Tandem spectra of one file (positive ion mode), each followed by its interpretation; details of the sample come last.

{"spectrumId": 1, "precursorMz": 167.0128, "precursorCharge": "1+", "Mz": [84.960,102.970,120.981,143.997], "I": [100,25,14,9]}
Reads as inorganic or metal-containing ion. Retention 313 s.

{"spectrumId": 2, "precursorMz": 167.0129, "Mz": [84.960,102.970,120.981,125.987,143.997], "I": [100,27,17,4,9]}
Reads as inorganic or metal-containing ion. Retention 323 s.

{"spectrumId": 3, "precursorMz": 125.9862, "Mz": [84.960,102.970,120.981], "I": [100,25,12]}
Probably not a sample metabolite as such: calcium adduct ion, CaC3H4NO2+. Retention 326 s.

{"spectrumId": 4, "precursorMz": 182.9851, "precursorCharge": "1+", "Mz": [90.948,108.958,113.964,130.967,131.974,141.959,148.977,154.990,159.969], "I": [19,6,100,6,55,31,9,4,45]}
Probably not a sample metabolite as such: iron adduct ion, FeC5H7N2O2+. Retention 327 s.

{"spectrumId": 5, "precursorMz": 332.3309, "precursorCharge": "1+", "Mz": [91.054,119.086,212.238,332.332], "I": [4,100,14,67], "annotation": ["C7H7+","C9H11+","C14H30N+ (C9H12 lost)","C23H42N+ (precursor)"]}
[M]+ of C23H42N; probably dodecyl-[(4-ethylphenyl)methyl]-dimethylazanium, CCCCCCCCCCCC[N+](C)(C)Cc1ccc(CC)cc1 or a near isomer. Retention 329 s.
Possible structures for C23H42N [M]+ (probability): dodecyl-[(4-ethylphenyl)methyl]-dimethylazanium, CCCCCCCCCCCC[N+](C)(C)Cc1ccc(CC)cc1: 0.72 | something else: 0.28

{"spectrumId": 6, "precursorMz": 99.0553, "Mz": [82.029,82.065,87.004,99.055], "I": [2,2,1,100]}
Ion formula C4H7N2O+; adduct and structure open. This scan alone may not settle the call. Retention 332 s.

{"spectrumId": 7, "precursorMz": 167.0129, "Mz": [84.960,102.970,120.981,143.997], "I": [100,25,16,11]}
Reads as inorganic or metal-containing ion. Retention 340 s.

{"spectrumId": 8, "precursorMz": 468.3898, "precursorCharge": "1+", "Mz": [89.060,133.086,177.112,195.123,239.149,283.175], "I": [100,66,20,4,4,60], "annotation": ["","","","C8H19O5+","C10H23O6+","C12H27O7+ (C12H27N lost)"]}
Ion C24H54NO7+, likely [M+NH4]+ of C24H50O7; structure open. Retention 341 s.
Possible structures for C24H50O7 [M+NH4]+ (probability): Hexaethylene glycol monododecyl ether, CCCCCCCCCCCCOCCOCCOCCOCCOCCOCCO: 0.38 | CCCCCCCCCCC(C)OCCOCCOCCOCCOCCOCCO (in silico): 0.05 | something else: 0.57

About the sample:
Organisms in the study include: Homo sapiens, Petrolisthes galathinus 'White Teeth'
MS platform: Q Exactive
Study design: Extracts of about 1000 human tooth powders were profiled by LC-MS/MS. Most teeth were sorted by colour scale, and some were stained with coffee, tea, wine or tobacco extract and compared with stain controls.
Extract: methanol-water (1:1)
Method: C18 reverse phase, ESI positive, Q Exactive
Dataset: phase2 1000 teeth
Keywords: Teeth, Stains
Accession: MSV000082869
